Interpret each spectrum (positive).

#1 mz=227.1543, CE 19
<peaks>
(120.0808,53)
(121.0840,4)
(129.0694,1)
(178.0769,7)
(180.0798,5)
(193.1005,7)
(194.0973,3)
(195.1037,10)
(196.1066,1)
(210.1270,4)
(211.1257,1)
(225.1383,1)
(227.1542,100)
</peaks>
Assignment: [M+H]+ of C15H18N2; a weak lead is 4,4'-Methylenebis(2-methylaniline), Cc1cc(Cc2ccc(N)c(C)c2)ccc1N or something close to it. (p = 0.60).
Assigned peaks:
- m/z 227.1542 precursor
- m/z 210.1270 C15H16N+ (loss of NH3)
- m/z 195.1037 C14H13N+•
- m/z 120.0808 C8H10N+ (loss of C7H9N)
Ranked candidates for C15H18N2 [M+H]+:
- 4,4'-Methylenebis(2-methylaniline), Cc1cc(Cc2ccc(N)c(C)c2)ccc1N, p=0.50
- other, p=0.50

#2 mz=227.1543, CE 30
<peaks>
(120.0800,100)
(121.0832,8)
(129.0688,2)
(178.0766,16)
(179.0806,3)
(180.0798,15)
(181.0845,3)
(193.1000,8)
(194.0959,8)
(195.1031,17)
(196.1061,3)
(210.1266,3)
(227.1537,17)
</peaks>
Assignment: [M+H]+ of C15H18N2; a weak lead is 4,4'-Methylenebis(2-methylaniline), Cc1cc(Cc2ccc(N)c(C)c2)ccc1N or something close to it. (p = 0.60).
Assigned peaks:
- m/z 227.1537 precursor
- m/z 195.1031 C14H13N+•
- m/z 120.0800 C8H10N+ (loss of C7H9N)
Ranked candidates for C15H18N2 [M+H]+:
- 4,4'-Methylenebis(2-methylaniline), Cc1cc(Cc2ccc(N)c(C)c2)ccc1N, p=0.50
- other, p=0.50

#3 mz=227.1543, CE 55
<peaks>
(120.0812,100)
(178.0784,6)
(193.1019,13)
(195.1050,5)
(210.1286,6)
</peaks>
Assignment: Likely formula C15H18N2 ([M+H]+, ion C15H19N2+).

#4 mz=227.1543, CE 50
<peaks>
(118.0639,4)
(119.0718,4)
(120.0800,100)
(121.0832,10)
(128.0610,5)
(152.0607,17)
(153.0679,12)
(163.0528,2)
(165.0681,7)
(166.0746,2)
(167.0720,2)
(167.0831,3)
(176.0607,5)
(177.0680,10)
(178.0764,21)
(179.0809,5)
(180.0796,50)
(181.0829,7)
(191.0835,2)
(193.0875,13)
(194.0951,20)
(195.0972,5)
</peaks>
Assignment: [M+H]+ of C15H18N2; a weak lead is 4,4'-Methylenebis(2-methylaniline), Cc1cc(Cc2ccc(N)c(C)c2)ccc1N or something close to it. Some main peaks are unassigned, so the spectrum may be mixed.

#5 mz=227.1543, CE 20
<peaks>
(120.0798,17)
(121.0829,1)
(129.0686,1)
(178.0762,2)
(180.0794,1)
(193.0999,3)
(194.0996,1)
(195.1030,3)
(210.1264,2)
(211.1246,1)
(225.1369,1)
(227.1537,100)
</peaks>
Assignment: [M+H]+ of C15H18N2; a weak lead is 4,4'-Methylenebis(2-methylaniline), Cc1cc(Cc2ccc(N)c(C)c2)ccc1N or something close to it. (p = 0.60).
Assigned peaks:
- m/z 227.1537 precursor
- m/z 210.1264 C15H16N+ (loss of NH3)
- m/z 195.1030 C14H13N+•
- m/z 120.0798 C8H10N+ (loss of C7H9N)
Ranked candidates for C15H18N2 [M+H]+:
- 4,4'-Methylenebis(2-methylaniline), Cc1cc(Cc2ccc(N)c(C)c2)ccc1N, p=0.50
- other, p=0.50

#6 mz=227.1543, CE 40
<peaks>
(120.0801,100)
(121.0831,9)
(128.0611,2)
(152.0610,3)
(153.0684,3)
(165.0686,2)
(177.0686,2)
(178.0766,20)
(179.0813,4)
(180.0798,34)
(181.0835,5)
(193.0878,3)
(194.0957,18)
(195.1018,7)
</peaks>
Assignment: [M+H]+ of C15H18N2; a weak lead is 4,4'-Methylenebis(2-methylaniline), Cc1cc(Cc2ccc(N)c(C)c2)ccc1N or something close to it. (p = 0.59).
Assigned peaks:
- m/z 120.0801 C8H10N+ (loss of C7H9N)
Ranked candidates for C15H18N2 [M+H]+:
- 4,4'-Methylenebis(2-methylaniline), Cc1cc(Cc2ccc(N)c(C)c2)ccc1N, p=0.48
- other, p=0.52

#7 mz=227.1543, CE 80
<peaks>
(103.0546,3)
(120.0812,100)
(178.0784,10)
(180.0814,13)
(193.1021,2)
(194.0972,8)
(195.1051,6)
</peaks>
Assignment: The ion is C15H19N2+. This scan alone may not settle the call.
